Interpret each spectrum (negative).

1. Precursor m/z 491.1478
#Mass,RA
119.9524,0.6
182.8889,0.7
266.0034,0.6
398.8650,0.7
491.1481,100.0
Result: The ion is C25H28ClO8-. Another ion of the same compound would help confirm this.

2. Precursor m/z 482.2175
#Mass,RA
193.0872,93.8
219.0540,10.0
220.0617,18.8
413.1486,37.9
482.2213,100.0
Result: Ion formula probably C27H32NO7-. (p = 0.61).
Annotated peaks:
- 482.2213 C27H32NO7- (precursor)
- 413.1486 C22H23NO7-•
- 220.0617 C11H10NO4-
- 219.0540 C11H9NO4-•
- 193.0872 C11H13O3-

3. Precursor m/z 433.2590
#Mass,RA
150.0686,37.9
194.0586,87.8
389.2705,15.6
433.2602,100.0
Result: Ion formula probably C25H37O6-. Likely class: Prenol lipids. (p = 0.68).
Annotated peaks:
- 433.2602 C25H37O6- (precursor)
- 389.2705 C24H37O4-
- 194.0586 C10H10O4-•
- 150.0686 C9H10O2-•

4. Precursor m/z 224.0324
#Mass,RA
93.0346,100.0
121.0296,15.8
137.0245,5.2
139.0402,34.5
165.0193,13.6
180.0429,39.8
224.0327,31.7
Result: Mass differences fit CO2 to 180.0429. Fragments with one fitting formula: 93.0346 C6H5O-. Commonly read as 93.0346 (phenolate), though other structures fit. Candidate ion formulas, none certain: C6H11NO6P- (score 0.13, explains 100%).

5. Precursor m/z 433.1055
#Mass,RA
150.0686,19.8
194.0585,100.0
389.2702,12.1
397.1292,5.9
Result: C22H22ClO7-; most likely C22H22O7 as [M+Cl]-. No structure assigned. Another ion of the same compound would help confirm this. (p = 0.80).
Annotated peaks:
- 397.1292 C22H21O7-
- 194.0585 C10H10O4-•
- 150.0686 C9H10O2-•

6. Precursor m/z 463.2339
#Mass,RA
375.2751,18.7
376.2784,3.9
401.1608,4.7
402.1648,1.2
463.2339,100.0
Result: The ion is C25H35O8-. This scan alone may not settle the call.

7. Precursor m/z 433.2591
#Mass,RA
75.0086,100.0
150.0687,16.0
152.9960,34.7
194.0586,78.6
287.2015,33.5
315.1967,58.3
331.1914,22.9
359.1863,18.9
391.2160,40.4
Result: Mass differences fit C6H10O4 to 287.2015. Candidate ion formulas, none certain: C25H37O6- (score 0.78, explains 79%). The first would be C25H38O6 as [M-H]-. Assuming C25H37O6-: main product ions: 359.1863 C21H27O5-, 331.1914 C20H27O4-, 315.1967 C20H27O3-, 287.2015 C19H27O2-, 75.0086 C2H3O3-.

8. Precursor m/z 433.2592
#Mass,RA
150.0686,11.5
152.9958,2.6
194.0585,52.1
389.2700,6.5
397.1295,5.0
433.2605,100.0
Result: Ion formula probably C25H37O6-. (p = 0.68).
Annotated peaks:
- 433.2605 C25H37O6- (precursor)
- 389.2700 C24H37O4-
- 194.0585 C10H10O4-•
- 150.0686 C9H10O2-•

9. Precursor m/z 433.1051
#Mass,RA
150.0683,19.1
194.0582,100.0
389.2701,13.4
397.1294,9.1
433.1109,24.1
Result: C22H22ClO7-; most likely C22H22O7 as [M+Cl]-. No structure assigned. Another ion of the same compound would help confirm this. (p = 0.74).
Annotated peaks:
- 433.1109 C22H22ClO7- (precursor)
- 397.1294 C22H21O7-
- 194.0582 C10H10O4-•
- 150.0683 C9H10O2-•

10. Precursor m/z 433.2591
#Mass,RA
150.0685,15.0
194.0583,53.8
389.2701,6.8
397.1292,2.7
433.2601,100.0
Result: Ion formula probably C25H37O6-. Likely class: Prenol lipids. (p = 0.68).
Annotated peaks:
- 433.2601 C25H37O6- (precursor)
- 389.2701 C24H37O4-
- 194.0583 C10H10O4-•
- 150.0685 C9H10O2-•

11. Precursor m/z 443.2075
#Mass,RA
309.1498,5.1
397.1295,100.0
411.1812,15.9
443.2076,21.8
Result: Ion formula probably C25H31O7-. Much of the strong signal is not assigned to this ion.

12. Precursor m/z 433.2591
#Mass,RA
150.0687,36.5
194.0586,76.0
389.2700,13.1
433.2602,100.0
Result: Ion formula probably C25H37O6-. (p = 0.68).
Annotated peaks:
- 433.2602 C25H37O6- (precursor)
- 389.2700 C24H37O4-
- 194.0586 C10H10O4-•
- 150.0687 C9H10O2-•

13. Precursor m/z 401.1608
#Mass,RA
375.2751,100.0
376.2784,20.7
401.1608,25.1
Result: The ion is C22H25O7-. This scan alone may not settle the call. Much of the strong signal is not assigned to this ion.

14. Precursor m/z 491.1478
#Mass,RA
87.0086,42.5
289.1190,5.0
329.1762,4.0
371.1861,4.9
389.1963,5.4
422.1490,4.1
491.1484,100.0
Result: Tentatively Dehydroaustinol, C=C1C2(C=CC(=O)OC2(C)C)CCC2(C)C13OC14C(=O)OC(C)(C(=C)C12C(=O)OC4C)C3O (C25H28O8, [M+Cl]-). Another ion of the same compound would help confirm this. (p = 0.51).
Annotated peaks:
- 491.1484 C25H28ClO8- (precursor)
- 371.1861 C22H27O5-
- 329.1762 C20H25O4-
- 87.0086 C3H3O3-

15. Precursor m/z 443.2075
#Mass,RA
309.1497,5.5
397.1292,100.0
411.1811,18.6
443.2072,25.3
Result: Ion formula probably C25H31O7-. Much of the strong signal is not assigned to this ion.
